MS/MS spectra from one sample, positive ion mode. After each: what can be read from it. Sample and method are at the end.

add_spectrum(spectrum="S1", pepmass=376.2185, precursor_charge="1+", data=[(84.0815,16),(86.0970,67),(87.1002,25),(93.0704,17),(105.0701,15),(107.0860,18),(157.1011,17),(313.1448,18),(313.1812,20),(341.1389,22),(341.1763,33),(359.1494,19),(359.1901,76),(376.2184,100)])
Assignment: Low-mass fragments fit 157.1011 C12H13+, 107.0860 C8H11+, 105.0701 C8H9+, 93.0704 C7H9+, 86.0970 C5H12N+. Possible markers: 86.0970 (leucine or isoleucine immonium). Formula: undetermined. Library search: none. Retention 7.7 min.

add_spectrum(spectrum="S2", pepmass=363.1801, precursor_charge="1+", data=[(105.0703,17,"C8H9+"),(187.1119,17,"C13H15O+ (C7H12O5 lost)"),(285.1122,19,"C17H17O4+ (C3H10O2 lost)"),(285.1485,17,"C18H21O3+ (C2H6O3 lost)"),(299.1642,28,"C19H23O3+ (CH2O2 + H2O lost)"),(317.1749,18,"C19H25O4+ (CH2O2 lost)"),(327.1591,21,"C20H23O4+ (2 H2O lost)"),(331.1179,56),(344.2402,68),(344.7420,100),(345.1325,23),(345.1698,34,"C20H25O5+ (H2O lost)"),(345.2434,26),(363.1788,47,"C20H27O6+ precursor")])
Assignment: C20H27O6+; most likely C20H26O6 as [M+H]+. No structure assigned. Retention 7.8 min.

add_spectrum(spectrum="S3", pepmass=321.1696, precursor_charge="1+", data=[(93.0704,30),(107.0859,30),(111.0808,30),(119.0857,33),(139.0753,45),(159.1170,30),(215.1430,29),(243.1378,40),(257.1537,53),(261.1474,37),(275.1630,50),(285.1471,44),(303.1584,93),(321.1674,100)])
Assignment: Neutral losses: CH2O2 + H2O to 257.1537, C6H10O5 to 159.1170. Low-mass fragments fit 159.1170 C12H15+, 119.0857 C9H11+, 111.0808 C7H11O+, 107.0859 C8H11+, 93.0704 C7H9+. Formula: undetermined. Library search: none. Retention 7.8 min.

add_spectrum(spectrum="S4", pepmass=351.1803, precursor_charge="1+", data=[(81.0705,39,"C6H9+"),(95.0861,33,"C7H11+"),(107.0859,34,"C8H11+"),(119.0857,33,"C9H11+"),(287.1644,42,"C18H23O3+ (CH2O2 + H2O lost)"),(288.2139,37),(315.1594,33,"C19H23O4+ (2 H2O lost)"),(332.7377,91),(333.1699,48,"C19H25O5+ (H2O lost)"),(333.2395,100),(334.1717,37),(341.7430,53),(342.2446,54),(351.1819,34,"C19H27O6+ precursor")])
Assignment: C19H27O6+; most likely C19H26O6 as [M+H]+. No structure assigned. Retention 7.8 min.

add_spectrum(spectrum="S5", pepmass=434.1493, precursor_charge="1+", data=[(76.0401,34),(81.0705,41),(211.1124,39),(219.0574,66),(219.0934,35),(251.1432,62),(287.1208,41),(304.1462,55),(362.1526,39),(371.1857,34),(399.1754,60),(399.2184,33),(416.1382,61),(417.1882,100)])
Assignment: Formula: undetermined. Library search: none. Retention 7.9 min.

add_spectrum(spectrum="S6", pepmass=586.4316, precursor_charge="1+", data=[(95.0860,12,"C7H11+"),(156.1019,12,"C8H14NO2+"),(184.0737,7),(238.1795,7),(284.2219,19,"C16H30NO3+"),(294.2073,6,"C17H28NO3+"),(312.2168,12,"C17H30NO4+"),(444.3478,10),(462.3582,8),(500.3745,6,"C31H50NO4+ (CH10O4 lost)"),(518.3849,17,"C31H52NO5+ (CH8O3 lost)"),(536.3951,25,"C31H54NO6+ (CH6O2 lost)"),(554.4056,100,"C31H56NO7+ (CH4O lost)"),(586.4303,14,"C32H60NO8+ precursor")])
Assignment: C32H60NO8+; most likely C32H59NO8 as [M+H]+. No structure assigned. Retention 7.9 min.

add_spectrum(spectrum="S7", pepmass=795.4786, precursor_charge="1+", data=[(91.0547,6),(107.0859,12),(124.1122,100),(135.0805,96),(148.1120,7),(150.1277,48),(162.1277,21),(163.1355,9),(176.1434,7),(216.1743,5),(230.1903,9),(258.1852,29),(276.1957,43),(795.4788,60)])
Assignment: Low-mass fragments fit 162.1277 C11H16N+, 150.1277 C10H16N+, 148.1120 C10H14N+, 135.0805 C9H11O+, 124.1122 C8H14N+, 107.0859 C8H11+, 91.0547 C7H7+. Formula: undetermined. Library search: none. Retention 7.9 min.

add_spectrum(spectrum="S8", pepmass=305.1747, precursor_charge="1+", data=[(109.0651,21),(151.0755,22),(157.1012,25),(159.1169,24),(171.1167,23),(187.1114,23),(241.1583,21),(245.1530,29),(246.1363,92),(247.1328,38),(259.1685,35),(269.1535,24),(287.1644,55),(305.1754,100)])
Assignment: Neutral losses: H2O to 287.1644, 2 H2O to 269.1535, C2H4O2 to 245.1530, C6H10O4 to 159.1169. Low-mass fragments fit 171.1167 C13H15+, 159.1169 C12H15+, 157.1012 C12H13+, 109.0651 C7H9O+. Formula: undetermined. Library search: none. Retention 7.9 min.

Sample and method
Source given for the study: environmental samples
Acquired on: Q Exactive
Preparation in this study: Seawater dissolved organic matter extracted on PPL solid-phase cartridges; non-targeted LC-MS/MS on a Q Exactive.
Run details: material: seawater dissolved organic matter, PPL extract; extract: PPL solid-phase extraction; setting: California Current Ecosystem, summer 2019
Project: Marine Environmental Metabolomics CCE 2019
